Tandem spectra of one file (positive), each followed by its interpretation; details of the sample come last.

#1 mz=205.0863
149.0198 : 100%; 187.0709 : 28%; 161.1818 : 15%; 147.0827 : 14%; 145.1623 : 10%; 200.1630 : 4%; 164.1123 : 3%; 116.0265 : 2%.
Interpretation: Ion formula probably C12H13O3+. Much of the strong signal is not assigned to this ion. RT 11.5 min.

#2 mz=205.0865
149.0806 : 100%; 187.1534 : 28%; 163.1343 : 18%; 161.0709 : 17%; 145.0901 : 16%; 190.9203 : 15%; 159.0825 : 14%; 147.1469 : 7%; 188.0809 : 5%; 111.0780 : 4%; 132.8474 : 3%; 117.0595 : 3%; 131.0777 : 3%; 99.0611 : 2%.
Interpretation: Ion formula probably C12H13O3+. This scan alone may not settle the call. Much of the strong signal is not assigned to this ion. RT 12.2 min.

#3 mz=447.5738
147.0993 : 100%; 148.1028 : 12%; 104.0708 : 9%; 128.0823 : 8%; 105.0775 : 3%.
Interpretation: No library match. No formula scored well. Small ions: 128.0823 C5H10N3O+, 104.0708 C4H10NO2+. RT 11.7 min.

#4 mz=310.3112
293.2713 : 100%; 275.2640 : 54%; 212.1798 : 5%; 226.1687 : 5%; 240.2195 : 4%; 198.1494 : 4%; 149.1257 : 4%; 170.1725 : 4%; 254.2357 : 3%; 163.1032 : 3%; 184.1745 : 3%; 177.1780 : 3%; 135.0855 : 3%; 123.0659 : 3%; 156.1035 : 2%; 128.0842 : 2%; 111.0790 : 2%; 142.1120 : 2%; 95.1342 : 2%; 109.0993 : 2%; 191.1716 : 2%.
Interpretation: Ion formula probably C20H40NO+. RT 11.5 min.

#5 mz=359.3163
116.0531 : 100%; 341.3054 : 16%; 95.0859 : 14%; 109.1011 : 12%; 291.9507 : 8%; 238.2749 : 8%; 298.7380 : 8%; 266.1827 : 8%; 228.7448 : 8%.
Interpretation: Composition C21H43O4+; not identified further. This scan alone may not settle the call. RT 11.6 min.

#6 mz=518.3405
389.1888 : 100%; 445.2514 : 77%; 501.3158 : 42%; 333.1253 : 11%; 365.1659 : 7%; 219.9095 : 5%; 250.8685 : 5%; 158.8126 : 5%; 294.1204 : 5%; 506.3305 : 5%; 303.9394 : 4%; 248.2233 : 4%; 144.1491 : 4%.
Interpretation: Ion formula probably C30H49NO4P+. This ion alone may not settle the call. RT 11.3 min.
Peaks: 501.3158 = C30H46O4P+ (NH3 lost); 445.2514 = C26H38O4P+ (C4H11N lost); 389.1888 = C22H30O4P+ (C8H19N lost); 333.1253 = C18H22O4P+ (C12H27N lost)

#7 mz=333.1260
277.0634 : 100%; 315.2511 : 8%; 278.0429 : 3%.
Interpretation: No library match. Formula candidates: C18H22O4P+ (score 0.26, explains 55%). Mass differences fit C4H8 to 277.0634. RT 11.4 min.

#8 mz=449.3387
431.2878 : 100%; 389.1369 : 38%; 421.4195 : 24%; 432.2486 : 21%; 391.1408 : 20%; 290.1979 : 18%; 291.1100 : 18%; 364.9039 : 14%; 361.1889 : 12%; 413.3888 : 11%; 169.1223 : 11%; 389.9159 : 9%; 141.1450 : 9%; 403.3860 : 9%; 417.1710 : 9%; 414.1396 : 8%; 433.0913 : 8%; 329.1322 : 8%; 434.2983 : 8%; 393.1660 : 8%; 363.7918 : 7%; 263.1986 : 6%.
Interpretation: Ion formula probably C26H45N2O4+. This scan alone may not settle the call. RT 11.9 min.

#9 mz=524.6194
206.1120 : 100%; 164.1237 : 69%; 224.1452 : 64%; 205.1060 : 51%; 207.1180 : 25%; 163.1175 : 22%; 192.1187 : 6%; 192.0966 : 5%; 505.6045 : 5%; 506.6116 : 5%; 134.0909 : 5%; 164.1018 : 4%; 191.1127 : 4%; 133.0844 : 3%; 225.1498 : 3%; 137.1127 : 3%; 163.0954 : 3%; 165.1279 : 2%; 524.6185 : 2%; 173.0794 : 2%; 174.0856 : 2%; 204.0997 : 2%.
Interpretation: Reads as inorganic or metal-containing ion. This scan alone may not settle the call. RT 11.8 min.

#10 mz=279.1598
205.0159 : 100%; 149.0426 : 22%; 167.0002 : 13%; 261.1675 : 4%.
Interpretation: Ion formula probably C16H23O4+. Much of the strong signal is not assigned to this ion. RT 11.9 min.

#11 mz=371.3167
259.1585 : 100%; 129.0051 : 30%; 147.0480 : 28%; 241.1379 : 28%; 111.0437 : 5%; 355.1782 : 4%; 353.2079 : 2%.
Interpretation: Composition C22H43O4+; not identified further. This scan alone may not settle the call. Much of the strong signal is not assigned to this ion. RT 11.9 min.

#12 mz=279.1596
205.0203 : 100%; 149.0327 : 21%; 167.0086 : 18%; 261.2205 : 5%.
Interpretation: Ion formula probably C16H23O4+. Much of the strong signal is not assigned to this ion. RT 11.4 min.

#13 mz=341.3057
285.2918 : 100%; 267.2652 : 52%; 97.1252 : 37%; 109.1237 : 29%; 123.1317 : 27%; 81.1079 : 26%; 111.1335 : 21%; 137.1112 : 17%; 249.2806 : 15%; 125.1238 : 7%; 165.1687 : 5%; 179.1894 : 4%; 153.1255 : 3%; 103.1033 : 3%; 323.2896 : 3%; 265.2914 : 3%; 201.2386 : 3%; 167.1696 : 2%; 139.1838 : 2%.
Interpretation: Ion formula probably C21H41O3+. This scan alone may not settle the call. RT 11.6 min.

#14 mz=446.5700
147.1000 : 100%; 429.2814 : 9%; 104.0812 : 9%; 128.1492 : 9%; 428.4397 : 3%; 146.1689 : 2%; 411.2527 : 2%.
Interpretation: Reads as siloxane background ion. This scan alone may not settle the call. RT 11.8 min.

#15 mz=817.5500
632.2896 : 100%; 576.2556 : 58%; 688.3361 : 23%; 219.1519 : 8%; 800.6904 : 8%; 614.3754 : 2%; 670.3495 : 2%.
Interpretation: Ion formula probably C48H73N4O7+. This scan alone may not settle the call. Much of the strong signal is not assigned to this ion. RT 12.1 min.

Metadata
Sample origin: Homo sapiens
Instrument: LTQ Velos ETD
Clinical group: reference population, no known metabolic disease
Material: cerebrospinal fluid
Method: LC-MS/MS lipidomics, positive mode
Project: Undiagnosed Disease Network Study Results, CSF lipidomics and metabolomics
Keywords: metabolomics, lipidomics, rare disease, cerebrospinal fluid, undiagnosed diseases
